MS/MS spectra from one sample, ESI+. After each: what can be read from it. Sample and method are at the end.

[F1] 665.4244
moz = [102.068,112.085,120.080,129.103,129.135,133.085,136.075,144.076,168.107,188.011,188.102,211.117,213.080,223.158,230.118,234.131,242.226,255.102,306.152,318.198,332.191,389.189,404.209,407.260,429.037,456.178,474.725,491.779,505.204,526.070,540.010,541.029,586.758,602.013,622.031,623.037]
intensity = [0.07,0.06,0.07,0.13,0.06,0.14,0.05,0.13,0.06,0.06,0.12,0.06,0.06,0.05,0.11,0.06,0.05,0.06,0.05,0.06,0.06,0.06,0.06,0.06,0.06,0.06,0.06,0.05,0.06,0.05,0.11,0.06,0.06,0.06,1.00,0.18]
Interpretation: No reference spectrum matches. No confident formula. Fragments with one fitting formula: 144.076 C5H10N3O2+, 120.080 C8H10N+. RT 311 s.

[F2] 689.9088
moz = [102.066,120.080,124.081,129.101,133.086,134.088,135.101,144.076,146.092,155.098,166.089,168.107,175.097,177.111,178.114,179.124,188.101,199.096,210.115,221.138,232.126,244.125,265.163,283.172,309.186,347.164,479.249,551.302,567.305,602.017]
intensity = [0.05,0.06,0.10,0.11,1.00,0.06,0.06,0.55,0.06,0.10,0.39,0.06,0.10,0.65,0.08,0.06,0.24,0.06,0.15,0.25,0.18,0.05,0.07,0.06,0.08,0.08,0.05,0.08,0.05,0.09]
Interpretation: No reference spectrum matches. No confident formula. Fragments with one fitting formula: 144.076 C5H10N3O2+, 135.101 C6H15O3+, 120.080 C8H10N+. RT 312 s.

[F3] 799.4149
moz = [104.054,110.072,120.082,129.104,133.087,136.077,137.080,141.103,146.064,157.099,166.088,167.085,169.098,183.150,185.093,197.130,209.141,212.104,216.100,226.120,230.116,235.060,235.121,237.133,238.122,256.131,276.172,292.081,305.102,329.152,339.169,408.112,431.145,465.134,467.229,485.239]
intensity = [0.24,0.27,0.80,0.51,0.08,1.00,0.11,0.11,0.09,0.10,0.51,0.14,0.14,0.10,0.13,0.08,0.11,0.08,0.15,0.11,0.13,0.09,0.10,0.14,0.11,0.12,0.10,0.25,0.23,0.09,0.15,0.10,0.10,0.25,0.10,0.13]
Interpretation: Ion formula probably C36H55N12O9+. RT 323 s.

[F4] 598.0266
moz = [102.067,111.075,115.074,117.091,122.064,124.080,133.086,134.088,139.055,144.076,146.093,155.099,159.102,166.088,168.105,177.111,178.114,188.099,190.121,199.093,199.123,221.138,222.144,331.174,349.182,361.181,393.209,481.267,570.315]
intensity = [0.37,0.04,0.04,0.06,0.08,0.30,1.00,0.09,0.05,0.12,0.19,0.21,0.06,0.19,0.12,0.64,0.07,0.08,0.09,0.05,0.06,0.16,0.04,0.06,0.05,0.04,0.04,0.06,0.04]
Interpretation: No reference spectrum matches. No confident formula. Fragments with one fitting formula: 159.102 C8H15O3+, 144.076 C5H10N3O2+, 117.091 C6H13O2+. RT 333 s.

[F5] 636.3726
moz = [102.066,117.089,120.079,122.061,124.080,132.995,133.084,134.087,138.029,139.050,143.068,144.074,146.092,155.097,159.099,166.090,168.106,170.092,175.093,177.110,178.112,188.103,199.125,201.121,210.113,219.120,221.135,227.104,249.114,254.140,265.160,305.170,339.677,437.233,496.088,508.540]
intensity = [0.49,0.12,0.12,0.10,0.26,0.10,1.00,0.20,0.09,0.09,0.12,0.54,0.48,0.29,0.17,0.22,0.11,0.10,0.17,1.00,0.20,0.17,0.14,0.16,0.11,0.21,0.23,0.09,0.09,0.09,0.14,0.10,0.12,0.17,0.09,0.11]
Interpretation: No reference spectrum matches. No confident formula. Fragments with one fitting formula: 139.050 C6H7N2O2+, 138.029 C5H4N3O2+. RT 338 s.

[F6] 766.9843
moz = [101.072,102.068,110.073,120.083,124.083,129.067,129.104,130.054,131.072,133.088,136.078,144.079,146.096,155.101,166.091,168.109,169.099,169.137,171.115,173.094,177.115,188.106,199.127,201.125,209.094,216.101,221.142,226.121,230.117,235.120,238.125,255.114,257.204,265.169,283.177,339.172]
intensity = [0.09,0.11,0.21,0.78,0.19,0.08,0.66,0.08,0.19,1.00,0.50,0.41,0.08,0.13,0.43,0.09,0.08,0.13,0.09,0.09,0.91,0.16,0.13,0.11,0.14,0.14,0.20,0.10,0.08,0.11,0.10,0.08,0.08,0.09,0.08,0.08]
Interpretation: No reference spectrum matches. No confident formula. Fragments with one fitting formula: 146.096 C10H12N+, 101.072 C4H9N2O+. RT 322 s.

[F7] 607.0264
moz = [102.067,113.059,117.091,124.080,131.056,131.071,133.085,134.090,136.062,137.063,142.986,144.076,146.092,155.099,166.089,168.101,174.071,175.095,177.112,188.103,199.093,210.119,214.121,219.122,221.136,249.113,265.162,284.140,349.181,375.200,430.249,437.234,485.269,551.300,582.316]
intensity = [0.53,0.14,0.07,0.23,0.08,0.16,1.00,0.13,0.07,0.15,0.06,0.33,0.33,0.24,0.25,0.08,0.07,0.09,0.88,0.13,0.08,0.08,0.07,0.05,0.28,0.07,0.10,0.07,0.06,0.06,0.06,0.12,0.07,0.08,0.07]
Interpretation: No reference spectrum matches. No confident formula. Fragments with one fitting formula: 146.092 C5H12N3O2+, 144.076 C5H10N3O2+. RT 335 s.

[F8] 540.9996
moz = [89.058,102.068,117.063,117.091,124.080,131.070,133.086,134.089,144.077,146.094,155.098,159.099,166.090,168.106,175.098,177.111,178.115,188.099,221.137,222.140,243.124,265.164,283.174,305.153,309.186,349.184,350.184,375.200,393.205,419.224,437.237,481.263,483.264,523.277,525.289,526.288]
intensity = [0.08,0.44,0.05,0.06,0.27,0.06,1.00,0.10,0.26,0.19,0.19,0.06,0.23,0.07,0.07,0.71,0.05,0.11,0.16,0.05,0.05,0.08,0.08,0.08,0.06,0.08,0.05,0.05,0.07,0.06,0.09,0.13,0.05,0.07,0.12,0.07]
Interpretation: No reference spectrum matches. No confident formula. Fragments with one fitting formula: 133.086 C6H13O3+, 117.091 C6H13O2+. Commonly read as 133.086 (polyethylene glycol unit), though other structures fit. RT 327 s.

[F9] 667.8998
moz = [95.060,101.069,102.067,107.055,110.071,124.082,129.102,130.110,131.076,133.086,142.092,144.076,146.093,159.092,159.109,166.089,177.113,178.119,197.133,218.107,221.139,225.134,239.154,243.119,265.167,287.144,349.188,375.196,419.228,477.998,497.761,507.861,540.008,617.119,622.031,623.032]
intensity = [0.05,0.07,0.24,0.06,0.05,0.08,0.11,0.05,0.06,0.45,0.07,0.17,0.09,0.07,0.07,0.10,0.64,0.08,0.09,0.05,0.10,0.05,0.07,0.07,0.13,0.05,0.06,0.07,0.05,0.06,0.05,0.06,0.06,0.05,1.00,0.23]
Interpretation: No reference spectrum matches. No confident formula. Fragments with one fitting formula: 159.092 C10H11N2+, 133.086 C6H13O3+, 129.102 C6H13N2O+, 95.060 C5H7N2+. Commonly read as 133.086 (polyethylene glycol unit), though other structures fit. RT 310 s.

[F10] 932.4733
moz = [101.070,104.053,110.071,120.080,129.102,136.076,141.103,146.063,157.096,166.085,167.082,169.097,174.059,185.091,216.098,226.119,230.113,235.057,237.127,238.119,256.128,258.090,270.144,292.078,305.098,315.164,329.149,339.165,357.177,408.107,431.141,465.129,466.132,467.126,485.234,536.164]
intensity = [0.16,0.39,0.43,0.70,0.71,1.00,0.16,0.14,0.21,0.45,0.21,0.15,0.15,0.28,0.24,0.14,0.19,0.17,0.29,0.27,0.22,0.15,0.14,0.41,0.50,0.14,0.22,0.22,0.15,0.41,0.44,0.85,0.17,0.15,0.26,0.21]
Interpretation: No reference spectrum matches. No confident formula. Fragments with one fitting formula: 136.076 C8H10NO+, 120.080 C8H10N+, 101.070 C4H9N2O+. Commonly read as 136.076 (tyrosine immonium), 120.080 (phenylalanine immonium), though other structures fit. RT 325 s.

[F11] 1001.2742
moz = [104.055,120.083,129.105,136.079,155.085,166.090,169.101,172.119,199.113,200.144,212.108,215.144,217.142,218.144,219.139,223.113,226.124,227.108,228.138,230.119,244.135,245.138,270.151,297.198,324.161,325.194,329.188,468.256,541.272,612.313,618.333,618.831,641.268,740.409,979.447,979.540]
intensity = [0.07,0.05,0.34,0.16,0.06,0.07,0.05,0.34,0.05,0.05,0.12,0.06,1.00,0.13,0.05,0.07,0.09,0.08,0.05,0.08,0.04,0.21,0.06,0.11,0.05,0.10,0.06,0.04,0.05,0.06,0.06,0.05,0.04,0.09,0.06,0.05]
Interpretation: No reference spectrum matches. No confident formula. Fragments with one fitting formula: 169.101 C13H13+, 155.085 C12H11+. RT 318 s.

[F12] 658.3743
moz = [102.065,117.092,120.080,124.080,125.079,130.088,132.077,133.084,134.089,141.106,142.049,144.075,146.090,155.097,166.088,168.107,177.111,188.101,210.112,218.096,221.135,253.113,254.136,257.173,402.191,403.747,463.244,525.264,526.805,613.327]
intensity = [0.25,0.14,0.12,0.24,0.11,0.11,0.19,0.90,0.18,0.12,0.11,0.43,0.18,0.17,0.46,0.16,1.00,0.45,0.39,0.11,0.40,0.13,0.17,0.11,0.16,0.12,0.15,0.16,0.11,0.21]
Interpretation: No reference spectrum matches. No confident formula. Fragments with one fitting formula: 142.049 C6H8NO3+, 120.080 C8H10N+, 117.092 C6H13O2+, 102.065 C3H8N3O+. RT 340 s.

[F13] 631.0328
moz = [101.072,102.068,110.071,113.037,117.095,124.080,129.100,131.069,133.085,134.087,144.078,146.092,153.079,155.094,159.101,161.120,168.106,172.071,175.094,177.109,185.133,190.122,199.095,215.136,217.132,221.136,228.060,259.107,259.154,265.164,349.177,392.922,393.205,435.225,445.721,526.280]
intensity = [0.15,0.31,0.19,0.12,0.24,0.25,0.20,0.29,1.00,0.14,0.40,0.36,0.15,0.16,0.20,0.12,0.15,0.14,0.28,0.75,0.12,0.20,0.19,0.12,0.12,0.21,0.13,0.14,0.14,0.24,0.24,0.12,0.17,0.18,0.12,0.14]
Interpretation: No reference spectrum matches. No confident formula. Fragments with one fitting formula: 172.071 C6H10N3O3+, 110.071 C5H8N3+, 101.072 C4H9N2O+. Commonly read as 110.071 (histidine immonium), though other structures fit. RT 338 s.

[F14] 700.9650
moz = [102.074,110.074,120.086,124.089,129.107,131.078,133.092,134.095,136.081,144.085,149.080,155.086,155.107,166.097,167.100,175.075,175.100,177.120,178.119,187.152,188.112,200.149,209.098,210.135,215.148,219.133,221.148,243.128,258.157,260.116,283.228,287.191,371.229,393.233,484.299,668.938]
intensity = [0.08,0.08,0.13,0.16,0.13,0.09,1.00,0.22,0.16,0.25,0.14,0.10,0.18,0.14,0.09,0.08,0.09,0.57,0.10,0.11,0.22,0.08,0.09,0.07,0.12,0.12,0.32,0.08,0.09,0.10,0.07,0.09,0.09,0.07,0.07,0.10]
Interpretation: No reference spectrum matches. No confident formula. Fragments with one fitting formula: 166.097 C8H12N3O+, 155.107 C9H15O2+. RT 315 s.

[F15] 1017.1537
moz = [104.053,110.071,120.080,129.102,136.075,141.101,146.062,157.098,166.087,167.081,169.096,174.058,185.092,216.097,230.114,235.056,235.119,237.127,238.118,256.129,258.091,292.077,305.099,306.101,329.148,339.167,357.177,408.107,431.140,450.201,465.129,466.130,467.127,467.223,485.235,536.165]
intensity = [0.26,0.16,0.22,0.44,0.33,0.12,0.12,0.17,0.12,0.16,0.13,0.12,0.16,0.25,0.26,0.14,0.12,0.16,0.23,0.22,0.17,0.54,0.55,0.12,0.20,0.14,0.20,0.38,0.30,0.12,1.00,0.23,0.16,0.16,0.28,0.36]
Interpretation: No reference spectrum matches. No confident formula. Fragments with one fitting formula: 166.087 C9H12NO2+, 129.102 C6H13N2O+, 120.080 C8H10N+. Commonly read as 120.080 (phenylalanine immonium), though other structures fit. RT 325 s.

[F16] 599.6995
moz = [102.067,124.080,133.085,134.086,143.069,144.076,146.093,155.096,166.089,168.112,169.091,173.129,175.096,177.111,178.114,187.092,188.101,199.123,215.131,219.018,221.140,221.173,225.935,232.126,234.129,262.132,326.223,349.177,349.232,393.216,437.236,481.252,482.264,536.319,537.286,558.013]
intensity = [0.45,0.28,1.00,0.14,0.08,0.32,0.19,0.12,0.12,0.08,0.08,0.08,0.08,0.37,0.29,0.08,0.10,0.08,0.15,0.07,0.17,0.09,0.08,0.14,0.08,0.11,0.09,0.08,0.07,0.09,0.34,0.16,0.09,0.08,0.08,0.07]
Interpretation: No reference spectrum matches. No confident formula. Fragments with one fitting formula: 168.112 C8H14N3O+, 144.076 C5H10N3O2+. RT 335 s.

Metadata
Organism or sample type: Homo sapiens
Instrument: maXis
Preparation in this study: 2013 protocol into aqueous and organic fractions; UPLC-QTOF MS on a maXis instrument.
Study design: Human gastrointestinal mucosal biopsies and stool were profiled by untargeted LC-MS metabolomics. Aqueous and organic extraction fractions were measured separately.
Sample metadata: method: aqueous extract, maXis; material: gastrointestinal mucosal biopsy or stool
Project: Human dataset
